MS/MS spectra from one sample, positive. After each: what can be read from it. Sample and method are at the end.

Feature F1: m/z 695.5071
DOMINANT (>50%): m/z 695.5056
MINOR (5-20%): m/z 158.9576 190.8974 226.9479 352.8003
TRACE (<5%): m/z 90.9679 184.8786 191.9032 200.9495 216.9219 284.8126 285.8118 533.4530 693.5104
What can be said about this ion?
Reads as inorganic or metal-containing ion. Estimated probability 0.80. tR 10.4 min.

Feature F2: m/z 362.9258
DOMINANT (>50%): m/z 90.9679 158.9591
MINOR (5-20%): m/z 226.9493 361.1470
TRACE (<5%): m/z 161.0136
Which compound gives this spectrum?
Reads as inorganic or metal-containing ion. Estimated probability 0.65. tR 11.1 min.

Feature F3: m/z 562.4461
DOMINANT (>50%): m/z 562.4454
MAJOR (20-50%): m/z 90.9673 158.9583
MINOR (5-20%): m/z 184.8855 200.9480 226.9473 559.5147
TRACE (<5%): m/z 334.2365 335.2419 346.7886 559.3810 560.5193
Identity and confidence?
Tentative composition C32H61NNaO5+. A better scan would help confirm this. tR 10.3 min.

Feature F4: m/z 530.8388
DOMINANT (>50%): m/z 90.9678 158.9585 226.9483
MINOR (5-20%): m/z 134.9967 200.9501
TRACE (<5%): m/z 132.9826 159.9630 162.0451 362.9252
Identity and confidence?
Reads as inorganic or metal-containing ion. Estimated probability 0.65. tR 11.1 min.

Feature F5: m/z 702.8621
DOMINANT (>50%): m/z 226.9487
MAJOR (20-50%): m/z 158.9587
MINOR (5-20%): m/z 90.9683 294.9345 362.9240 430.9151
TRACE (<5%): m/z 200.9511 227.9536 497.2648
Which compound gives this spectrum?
Likely salt cluster ion: C7H14O21P2Na9+. A better scan would help confirm this. Estimated probability 0.78. tR 11.2 min.

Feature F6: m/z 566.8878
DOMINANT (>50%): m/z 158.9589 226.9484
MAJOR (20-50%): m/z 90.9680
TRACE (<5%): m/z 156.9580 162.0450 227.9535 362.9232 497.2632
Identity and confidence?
Likely salt cluster ion: C8O8F12Na5+. Estimated probability 0.86. tR 11.3 min.

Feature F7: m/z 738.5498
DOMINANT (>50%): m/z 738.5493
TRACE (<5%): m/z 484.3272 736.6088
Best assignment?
Tentative composition C40H77NNaO9+. A better scan would help confirm this. tR 9.7 min.

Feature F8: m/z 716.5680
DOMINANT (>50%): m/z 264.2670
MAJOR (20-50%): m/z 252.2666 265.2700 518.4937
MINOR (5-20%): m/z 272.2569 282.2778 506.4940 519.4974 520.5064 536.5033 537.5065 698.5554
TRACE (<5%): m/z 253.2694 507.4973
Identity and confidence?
Ion formula C40H78NO9+; adduct and structure open. A better scan would help confirm this. tR 9.7 min.

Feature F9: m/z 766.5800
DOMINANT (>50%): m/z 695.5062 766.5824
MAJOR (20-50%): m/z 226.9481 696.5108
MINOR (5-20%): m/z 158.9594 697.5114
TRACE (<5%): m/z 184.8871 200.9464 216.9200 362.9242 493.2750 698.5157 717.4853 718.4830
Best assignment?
Tentatively the lipid HexCer 36:1;O3 (C42H81NO9, [M+Na]+). Another ion of the same compound would help confirm this. Estimated probability 0.56. tR 10.4 min.
Fragment ions: 695.5062 C38H72NaO9+ (loss of C4H9N); 766.5824 C42H81NNaO9+ precursor

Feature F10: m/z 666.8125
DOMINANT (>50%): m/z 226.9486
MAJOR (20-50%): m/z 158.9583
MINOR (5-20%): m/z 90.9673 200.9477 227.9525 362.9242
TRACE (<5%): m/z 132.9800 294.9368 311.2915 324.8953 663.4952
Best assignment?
Reads as inorganic or metal-containing ion. A better scan would help confirm this. Estimated probability 0.58. tR 11.0 min.

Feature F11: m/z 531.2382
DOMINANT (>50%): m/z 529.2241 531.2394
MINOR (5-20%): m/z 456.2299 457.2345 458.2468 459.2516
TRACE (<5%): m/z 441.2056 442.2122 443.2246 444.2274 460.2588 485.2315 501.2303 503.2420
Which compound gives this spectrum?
Candidate ion formulas, none certain: C33H31N4O3+, score 0.09. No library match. tR 9.1 min.

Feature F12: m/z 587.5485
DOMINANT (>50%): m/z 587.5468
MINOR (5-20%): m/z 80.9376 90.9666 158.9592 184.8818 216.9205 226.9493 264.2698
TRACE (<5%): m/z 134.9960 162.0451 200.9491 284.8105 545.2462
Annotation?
Reads as inorganic or metal-containing ion. Estimated probability 0.80. tR 10.7 min.

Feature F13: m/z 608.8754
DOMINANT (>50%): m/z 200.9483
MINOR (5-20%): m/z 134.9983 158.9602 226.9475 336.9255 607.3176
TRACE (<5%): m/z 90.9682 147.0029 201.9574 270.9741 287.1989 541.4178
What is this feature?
Reads as inorganic or metal-containing ion. Estimated probability 0.80. tR 11.4 min.

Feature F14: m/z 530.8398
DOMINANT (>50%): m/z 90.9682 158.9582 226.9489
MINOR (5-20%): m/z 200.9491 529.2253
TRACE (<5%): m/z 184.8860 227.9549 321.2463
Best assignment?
Reads as inorganic or metal-containing ion. Estimated probability 0.65. tR 10.6 min.

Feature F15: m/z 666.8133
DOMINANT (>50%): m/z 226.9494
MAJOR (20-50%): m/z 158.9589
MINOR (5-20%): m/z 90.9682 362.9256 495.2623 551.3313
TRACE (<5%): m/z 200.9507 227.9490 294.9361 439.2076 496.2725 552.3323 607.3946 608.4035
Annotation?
Reads as inorganic or metal-containing ion. Estimated probability 0.80. tR 11.5 min.

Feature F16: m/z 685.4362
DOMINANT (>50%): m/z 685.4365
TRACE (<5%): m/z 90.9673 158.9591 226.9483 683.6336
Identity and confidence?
Ion formula C42H63NaO4P+; adduct and structure open. Another ion of the same compound would help confirm this. tR 11.4 min.

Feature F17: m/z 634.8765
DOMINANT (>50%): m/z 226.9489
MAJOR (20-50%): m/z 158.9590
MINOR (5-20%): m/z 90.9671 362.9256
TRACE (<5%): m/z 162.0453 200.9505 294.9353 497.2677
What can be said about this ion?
Reads as inorganic or metal-containing ion. Estimated probability 0.80. tR 11.2 min.

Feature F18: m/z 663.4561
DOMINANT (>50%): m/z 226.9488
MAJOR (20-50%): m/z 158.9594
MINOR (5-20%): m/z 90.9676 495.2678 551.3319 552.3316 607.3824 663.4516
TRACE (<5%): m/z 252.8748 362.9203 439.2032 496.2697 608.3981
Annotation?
[M+H]+ of C42H63O4P; best candidate, uncertain: Tris(2,4-di-tert-butylphenyl)phosphate, CC(C)(C)c1ccc(OP(=O)(Oc2ccc(C(C)(C)C)cc2C(C)(C)C)Oc2ccc(C(C)(C)C)cc2C(C)(C)C)c(C(C)(C)C)c1. Some main peaks are unassigned, so the spectrum may be mixed. tR 11.5 min.

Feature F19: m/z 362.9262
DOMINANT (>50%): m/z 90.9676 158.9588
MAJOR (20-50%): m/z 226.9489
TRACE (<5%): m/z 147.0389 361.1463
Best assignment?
Reads as inorganic or metal-containing ion. Estimated probability 0.65. tR 11.6 min.

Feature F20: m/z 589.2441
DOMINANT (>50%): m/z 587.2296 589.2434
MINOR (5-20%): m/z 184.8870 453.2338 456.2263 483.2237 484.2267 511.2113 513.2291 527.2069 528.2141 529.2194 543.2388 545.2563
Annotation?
Tentative composition C35H33N4O5+. tR 9.3 min.

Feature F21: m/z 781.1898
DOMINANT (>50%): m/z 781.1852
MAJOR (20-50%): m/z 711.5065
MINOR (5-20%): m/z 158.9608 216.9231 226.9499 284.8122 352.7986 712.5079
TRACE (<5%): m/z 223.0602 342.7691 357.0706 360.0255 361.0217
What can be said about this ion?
Reads as siloxane background ion. A better scan would help confirm this. Estimated probability 0.91. tR 10.2 min.

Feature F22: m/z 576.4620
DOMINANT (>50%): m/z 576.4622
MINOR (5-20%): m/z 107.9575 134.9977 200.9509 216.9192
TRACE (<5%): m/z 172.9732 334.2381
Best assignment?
Ion formula C33H63NNaO5+; adduct and structure open. A better scan would help confirm this. tR 10.5 min.

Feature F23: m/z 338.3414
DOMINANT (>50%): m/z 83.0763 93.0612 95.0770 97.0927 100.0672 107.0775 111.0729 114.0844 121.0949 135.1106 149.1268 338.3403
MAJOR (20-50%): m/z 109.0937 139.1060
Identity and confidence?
Ion formula C22H44NO+; adduct and structure open. A better scan would help confirm this. Some main peaks are unassigned, so the spectrum may be mixed. tR 9.5 min.

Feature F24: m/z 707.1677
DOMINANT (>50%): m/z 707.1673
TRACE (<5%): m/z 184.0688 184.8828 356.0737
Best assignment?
Tentative composition C29H37BrN10NaOS2+. Estimated probability 0.51. tR 9.7 min.

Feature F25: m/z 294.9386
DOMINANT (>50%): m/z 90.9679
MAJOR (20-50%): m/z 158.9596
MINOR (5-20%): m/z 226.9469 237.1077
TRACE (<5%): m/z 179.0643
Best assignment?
Reads as inorganic or metal-containing ion. Estimated probability 0.65. tR 11.2 min.

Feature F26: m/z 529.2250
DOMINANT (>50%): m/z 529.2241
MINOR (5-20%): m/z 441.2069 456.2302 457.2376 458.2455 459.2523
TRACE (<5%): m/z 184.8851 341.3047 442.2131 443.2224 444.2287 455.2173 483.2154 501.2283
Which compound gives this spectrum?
Mass differences fit CO to 501.2283, C3H2O3 to 443.2224. No confident formula. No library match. tR 9.2 min.

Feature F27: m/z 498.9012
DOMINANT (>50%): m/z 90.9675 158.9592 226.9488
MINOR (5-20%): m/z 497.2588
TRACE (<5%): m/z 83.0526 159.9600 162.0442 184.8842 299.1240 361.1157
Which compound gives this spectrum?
Reads as inorganic or metal-containing ion. Estimated probability 0.80. tR 11.1 min.

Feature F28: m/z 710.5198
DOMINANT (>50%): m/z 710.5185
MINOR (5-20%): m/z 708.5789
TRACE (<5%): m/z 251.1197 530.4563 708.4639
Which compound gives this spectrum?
Tentative composition C40H72NO9+. tR 9.1 min.

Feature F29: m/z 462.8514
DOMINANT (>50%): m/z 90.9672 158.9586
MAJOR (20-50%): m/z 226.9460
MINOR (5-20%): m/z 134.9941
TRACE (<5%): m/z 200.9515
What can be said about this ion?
Reads as inorganic or metal-containing ion. Estimated probability 0.65. tR 11.1 min.

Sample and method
Source: Kyphosus vaigiensis
Mass spectrometer: maXis
Preparation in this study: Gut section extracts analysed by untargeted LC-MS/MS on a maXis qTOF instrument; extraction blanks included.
Run details: material: gut (foregut or midgut); treatment: Sargassum diet; setting: farmed
Project: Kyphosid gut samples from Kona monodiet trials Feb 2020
Keywords: fish, seaweed, digestion, metabolomics
Accession: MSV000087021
